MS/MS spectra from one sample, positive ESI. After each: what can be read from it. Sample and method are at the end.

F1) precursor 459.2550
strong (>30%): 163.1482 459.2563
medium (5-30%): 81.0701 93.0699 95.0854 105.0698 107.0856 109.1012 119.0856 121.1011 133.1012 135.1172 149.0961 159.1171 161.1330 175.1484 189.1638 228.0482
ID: Small ions: 163.1482 C12H19+, 161.1330 C12H17+, 159.1171 C12H15+, 135.1172 C10H15+, 119.0856 C9H11+, 109.1012 C8H13+, 107.0856 C8H11+, 105.0698 C8H9+, 95.0854 C7H11+, 93.0699 C7H9+, 81.0701 C6H9+. Tentative formulas, best first: C21H40NaO9+, score 0.10. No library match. Retention time: 277 s.

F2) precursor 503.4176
strong (>30%): 503.4203 [precursor]
medium (5-30%): 81.0701 [C6H9+] 95.0856 [C7H11+] 107.0854 [C8H11+] 119.0855 [C9H11+] 121.1010 133.1012 145.1011 [C11H13+] 147.1168 [C11H15+] 159.1166 [C12H15+] 161.1325 [C12H17+] 173.1326 [C13H17+] 175.1479 [C13H19+] 187.1484 [C14H19+] 217.1583 [C15H21O+] 409.8323 414.3371 [C27H44NO2+ loss of C4H11NO] 418.8357
ID: Ion formula probably C31H55N2O3+. Retention time: 244 s.
Chance of each structure for C31H54N2O3 [M+H]+: CC(CCC(=O)NCCCN1CCCC1)C1CCC2C3C(O)CC4CC(O)CCC4(C)C3CCC12C, p=0.11 | CC(CCC(=O)NCCCN1CCCC1)C1CCC2C3CC(O)C4CC(O)CCC4(C)C3CCC12C (in silico), p=0.03 | other, p=0.86

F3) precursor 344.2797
strong (>30%): 71.0858 [C5H11+] 97.1012 [C7H13+] 99.0804 [C6H11O+] 125.0961 [C8H13O+] 203.1276 [C10H19O4+ loss of C9H19N] 277.2158 [C18H29O2+ loss of CH9NO2]
medium (5-30%): 67.0546 [C5H7+] 81.0700 [C6H9+] 83.0856 [C6H11+] 93.0699 [C7H9+] 107.0855 [C8H11+] 135.0804 [C9H11O+] 151.1117 [C10H15O+ loss of C9H23NO3] 153.0911 [C9H13O2+ loss of C10H25NO2] 204.1312 259.2057 [C18H27O+ loss of CH11NO3] 291.2313 [C19H31O2+ loss of 2 H2O + NH3] 309.2418 [C19H33O3+ loss of H2O + NH3]
ID: Ion C19H38NO4+, likely [M+NH4]+ of C19H34O4; structure open. Likely class: Fatty Acyls. Retention time: 309 s.

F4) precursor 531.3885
strong (>30%): 67.0545 [C5H7+] 81.0700 [C6H9+] 95.0855 [C7H11+] 107.0854 [C8H11+] 109.1012 [C8H13+] 121.1011 133.1009 135.1167 [C10H15+] 153.1274 [C10H17O+] 217.1434 [C11H21O4+] 261.2209 [C18H29O+] 279.2312 [C18H31O2+] 297.2417 [C18H33O3+] 459.3474 [C29H47O4+ loss of H8O4]
medium (5-30%): 69.0702 [C5H9+] 93.0699 [C7H9+] 123.1166 [C9H15+] 477.3577 [C29H49O5+ loss of 3 H2O]
ID: Ion C29H55O8+, likely [M+H]+ of C29H54O8; structure open. Retention time: 307 s.

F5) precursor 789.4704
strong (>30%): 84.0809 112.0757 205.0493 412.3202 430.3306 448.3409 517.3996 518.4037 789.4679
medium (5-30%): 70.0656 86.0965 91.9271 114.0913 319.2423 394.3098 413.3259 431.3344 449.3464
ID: Small ions: 86.0965 C5H12N+, 84.0809 C5H10N+, 70.0656 C4H8N+. Possible markers: 84.0809 (lysine or pipecolate immonium). No formula scored well. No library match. Retention time: 246 s.

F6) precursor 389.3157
strong (>30%): 114.0915 [C6H12NO+] 126.0220 131.1179 [C6H15N2O+]
medium (5-30%): 69.0702 [C5H9+] 72.0810 [C4H10N+] 81.0701 [C6H9+] 93.0697 [C7H9+] 95.0855 [C7H11+] 105.0698 [C8H9+] 109.1013 [C8H13+] 119.0854 [C9H11+] 121.1008 133.1009 147.1166 [C11H15+] 175.1483 [C13H19+] 259.2055 [C18H27O+ loss of C6H14N2O] 266.1024 295.2264
ID: Ion formula probably C24H41N2O2+. Retention time: 292 s.

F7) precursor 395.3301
strong (>30%): 57.0340 [C3H5O+] 75.0443 81.0701 [C6H9+] 85.0285 95.0855 [C7H11+] 107.0856 [C8H11+] 119.0853 [C9H11+] 121.1014 395.3301 [precursor]
medium (5-30%): 69.0702 [C5H9+] 83.0858 [C6H11+] 109.1012 [C8H13+] 133.1013 147.1168 [C11H15+] 161.1330 [C12H17+] 173.1322 [C13H17+] 187.1480 [C14H19+] 287.2578
ID: Composition C28H43O+; not identified further. A better scan would help confirm this. Retention time: 303 s.

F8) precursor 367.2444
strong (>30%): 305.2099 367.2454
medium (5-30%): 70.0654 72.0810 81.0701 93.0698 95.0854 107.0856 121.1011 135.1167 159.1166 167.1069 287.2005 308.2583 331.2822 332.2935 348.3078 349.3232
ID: Small ions: 159.1166 C12H15+, 135.1167 C10H15+, 107.0856 C8H11+, 95.0854 C7H11+, 93.0698 C7H9+, 81.0701 C6H9+, 72.0810 C4H10N+, 70.0654 C4H8N+. Possible markers: 70.0654 (proline immonium). No formula scored well. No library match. Retention time: 259 s.

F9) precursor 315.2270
strong (>30%): 67.0546 [C5H7+] 81.0700 [C6H9+] 95.0855 [C7H11+] 109.1012 [C8H13+] 123.1167 [C9H15+ loss of C10H17NaO2] 279.2314
medium (5-30%): 69.0702 [C5H9+] 83.0856 [C6H11+] 93.0699 [C7H9+] 97.1012 [C7H13+] 107.0855 [C8H11+] 121.1011 135.1167 [C10H15+ loss of C9H17NaO2] 137.1324 [C10H17+ loss of C9H15NaO2] 147.1167 [C11H15+ loss of C8H17NaO2] 161.1326 [C12H17+ loss of C7H15NaO2] 261.2210 [C18H29O+ loss of CH3NaO] 280.2348
ID: Ion formula probably C19H32NaO2+. Retention time: 277 s.

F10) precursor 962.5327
strong (>30%): 357.2790 [C24H37O2+]
medium (5-30%): 175.1481 [C13H19+] 339.2686 [C24H35O+] 358.2823 375.2895 [C24H39O3+] 392.3161 [C24H42NO3+] 393.3191 473.3259
weak (<5%): 149.0961 [C10H13O+] 161.1326 [C12H17+] 187.1481 [C14H19+] 189.1636 [C14H21+] 195.1377 [C12H19O2+] 201.1636 [C15H21+]
ID: [2M+NH4]+ of C24H40O7S; a weak lead is Ursodeoxycholic acid 3-sulfate, CC(CCC(=O)O)C1CCC2C3C(O)CC4CC(OS(=O)(=O)O)CCC4(C)C3CCC12C or something close to it. Another ion of the same compound would help confirm this. Retention time: 255 s.

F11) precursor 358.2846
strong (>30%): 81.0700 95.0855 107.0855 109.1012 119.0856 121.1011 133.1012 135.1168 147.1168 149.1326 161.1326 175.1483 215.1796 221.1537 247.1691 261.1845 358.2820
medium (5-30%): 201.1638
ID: Small ions: 161.1326 C12H17+, 149.1326 C11H17+, 147.1168 C11H15+, 135.1168 C10H15+, 119.0856 C9H11+, 109.1012 C8H13+, 107.0855 C8H11+, 95.0855 C7H11+, 81.0700 C6H9+. Tentative formulas, best first: C22H36N3O+, score 0.33. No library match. Retention time: 282 s.

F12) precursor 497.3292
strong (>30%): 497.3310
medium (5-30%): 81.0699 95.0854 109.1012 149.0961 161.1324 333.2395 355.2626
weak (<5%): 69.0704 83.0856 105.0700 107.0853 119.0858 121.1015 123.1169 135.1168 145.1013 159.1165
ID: Small ions: 161.1324 C12H17+, 159.1165 C12H15+, 145.1013 C11H13+, 135.1168 C10H15+, 123.1169 C9H15+, 119.0858 C9H11+, 109.1012 C8H13+, 107.0853 C8H11+, 105.0700 C8H9+, 95.0854 C7H11+, 83.0856 C6H11+, 81.0699 C6H9+, 69.0704 C5H9+. No formula scored well. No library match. Retention time: 271 s.

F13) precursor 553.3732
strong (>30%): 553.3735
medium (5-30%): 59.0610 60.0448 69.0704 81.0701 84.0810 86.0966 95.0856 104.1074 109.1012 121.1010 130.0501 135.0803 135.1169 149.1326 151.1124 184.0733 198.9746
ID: Small ions: 151.1124 C10H15O+, 149.1326 C11H17+, 135.1169 C10H15+, 130.0501 C5H8NO3+, 109.1012 C8H13+, 104.1074 C5H14NO+, 95.0856 C7H11+, 86.0966 C5H12N+, 84.0810 C5H10N+, 81.0701 C6H9+, 69.0704 C5H9+, 60.0448 C2H6NO+, 59.0610 C2H7N2+. Possible markers: 104.1074 (choline), 84.0810 (lysine or pipecolate immonium). No formula scored well. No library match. Retention time: 308 s.

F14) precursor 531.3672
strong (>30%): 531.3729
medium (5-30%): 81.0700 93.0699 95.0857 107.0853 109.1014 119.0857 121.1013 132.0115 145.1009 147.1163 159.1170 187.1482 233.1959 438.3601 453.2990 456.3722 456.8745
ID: Small ions: 159.1170 C12H15+, 147.1163 C11H15+, 145.1009 C11H13+, 119.0857 C9H11+, 109.1014 C8H13+, 107.0853 C8H11+, 95.0857 C7H11+, 93.0699 C7H9+, 81.0700 C6H9+. No formula scored well. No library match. Retention time: 245 s.

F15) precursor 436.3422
strong (>30%): 81.0702 [C6H9+] 93.0699 [C7H9+] 95.0857 [C7H11+] 107.0854 [C8H11+] 109.1012 [C8H13+] 112.9998 119.0857 [C9H11+] 121.1014 133.1013 135.1167 [C10H15+] 145.1016 [C11H13+] 147.1168 [C11H15+] 159.1167 [C12H15+] 161.1323 [C12H17+] 169.0260 173.1327 [C13H17+] 187.1483 [C14H19+] 264.2681 [C18H34N+ loss of C8H12O4]
ID: Composition C26H46NO4+; not identified further. A better scan would help confirm this. Retention time: 300 s.

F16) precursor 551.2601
strong (>30%): 453.2971 [C27H42NaO4+ loss of H2O4S] 454.3013 471.3080 [C27H44NaO5+ loss of SO3]
medium (5-30%): 81.0700 [C6H9+] 107.0856 [C8H11+] 109.1010 [C8H13+] 201.1638 [C15H21+] 395.2252 413.2378 [C22H37O5S+ loss of C5H7NaO3] 472.3112 493.1926 511.3019
weak (<5%): 95.0855 [C7H11+] 147.1166 [C11H15+]
ID: Ion C27H44NaO8S+, likely [M+Na]+ of C27H44O8S; structure open. Likely class: Steroids and steroid derivatives. Retention time: 260 s.

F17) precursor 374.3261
strong (>30%): 67.0545 [C5H7+] 69.0702 [C5H9+] 81.0701 [C6H9+] 93.0699 [C7H9+] 95.0855 [C7H11+] 107.0855 [C8H11+] 109.1012 [C8H13+] 121.1013 123.0440 [C7H7O2+] 123.1167 [C9H15+] 133.1011 135.1166 [C10H15+] 147.1167 [C11H15+] 149.0599 149.0961 [C10H13O+] 163.0751 279.2312 [C18H31O2+ loss of C3H13NO2] 355.2628
ID: Ion C21H44NO4+, likely [M+NH4]+ of C21H40O4; structure open. Retention time: 309 s.

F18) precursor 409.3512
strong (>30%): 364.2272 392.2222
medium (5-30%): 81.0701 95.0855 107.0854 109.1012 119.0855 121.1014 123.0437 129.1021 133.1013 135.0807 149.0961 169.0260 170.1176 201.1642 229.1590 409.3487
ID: Small ions: 119.0855 C9H11+, 109.1012 C8H13+, 107.0854 C8H11+, 95.0855 C7H11+, 81.0701 C6H9+. No formula scored well. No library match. Retention time: 305 s.

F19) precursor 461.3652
strong (>30%): 81.0700 [C6H9+] 95.0855 [C7H11+] 107.0855 [C8H11+] 109.1012 [C8H13+] 121.1012 133.1011 135.1167 [C10H15+] 147.1169 [C11H15+] 149.0962 [C10H13O+] 151.0754 [C9H11O2+] 159.1170 [C12H15+] 161.1327 [C12H17+] 173.1325 [C13H17+] 175.1483 [C13H19+] 177.1639 [C13H21+] 189.1638 [C14H21+] 367.2996 [C26H39O+ loss of C3H10O3] 443.3530 [C29H47O3+ loss of H2O]
ID: Ion C29H49O4+, likely [M+H]+ of C29H48O4; structure open. Retention time: 307 s.

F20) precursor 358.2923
strong (>30%): 81.0701 [C6H9+] 84.0809 93.0700 [C7H9+] 95.0856 [C7H11+] 105.0700 [C8H9+] 107.0855 [C8H11+] 109.1012 [C8H13+] 119.0854 [C9H11+] 121.1012 133.1012 135.1169 [C10H15+] 147.1169 [C11H15+] 149.1326 [C11H17+] 161.1327 [C12H17+ loss of C8H23NO4] 163.1481 [C12H19+ loss of C8H21NO4] 175.1481 [C13H19+ loss of C7H21NO4] 215.1793 323.2581 [C20H35O3+ loss of H2O + NH3]
ID: Ion formula probably C20H40NO4+. A better scan would help confirm this. Retention time: 285 s.

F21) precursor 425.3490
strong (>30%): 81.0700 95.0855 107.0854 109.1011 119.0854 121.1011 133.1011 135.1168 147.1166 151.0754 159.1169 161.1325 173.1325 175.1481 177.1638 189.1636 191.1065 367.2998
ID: Small ions: 173.1325 C13H17+, 161.1325 C12H17+, 159.1169 C12H15+, 147.1166 C11H15+, 135.1168 C10H15+, 119.0854 C9H11+, 109.1011 C8H13+, 107.0854 C8H11+, 95.0855 C7H11+, 81.0700 C6H9+. Tentative formulas, best first: C23H45N4O3+, score 0.18. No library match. Retention time: 307 s.

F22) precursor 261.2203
strong (>30%): 81.0701 [C6H9+ loss of C12H20O] 121.1011 243.2102 [C18H27+ loss of H2O] 261.2212 [precursor]
medium (5-30%): 67.0546 [C5H7+ loss of C13H22O] 91.0544 [C7H7+ loss of C11H22O] 93.0700 [C7H9+ loss of C11H20O] 95.0855 [C7H11+ loss of C11H18O] 107.0855 [C8H11+ loss of C10H18O] 109.1014 [C8H13+ loss of C10H16O] 119.0859 [C9H11+ loss of C9H18O] 131.0859 [C10H11+ loss of C8H18O] 133.1010 135.1169 [C10H15+ loss of C8H14O] 145.1011 [C11H13+ loss of C7H16O] 147.1165 [C11H15+ loss of C7H14O] 161.1322 [C12H17+ loss of C6H12O] 225.1321
ID: Ion formula probably C18H29O+. A better scan would help confirm this. Retention time: 280 s.

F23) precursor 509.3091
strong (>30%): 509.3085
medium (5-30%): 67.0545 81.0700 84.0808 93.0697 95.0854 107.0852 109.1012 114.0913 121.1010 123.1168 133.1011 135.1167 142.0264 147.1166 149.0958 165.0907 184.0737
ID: Small ions: 147.1166 C11H15+, 135.1167 C10H15+, 123.1168 C9H15+, 109.1012 C8H13+, 107.0852 C8H11+, 95.0854 C7H11+, 93.0697 C7H9+, 84.0808 C5H10N+, 81.0700 C6H9+, 67.0545 C5H7+. Possible markers: 84.0808 (lysine or pipecolate immonium). No formula scored well. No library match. Retention time: 302 s.

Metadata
Species: Mus musculus
Acquired on: Q Exactive
Study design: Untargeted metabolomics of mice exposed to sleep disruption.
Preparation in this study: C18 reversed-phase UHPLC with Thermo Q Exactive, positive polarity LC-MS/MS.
Strain: C57BL/6N
Treatment: sleep disruption (group not specified)
Method: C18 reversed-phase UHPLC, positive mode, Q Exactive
Title: ONR MouseStudy
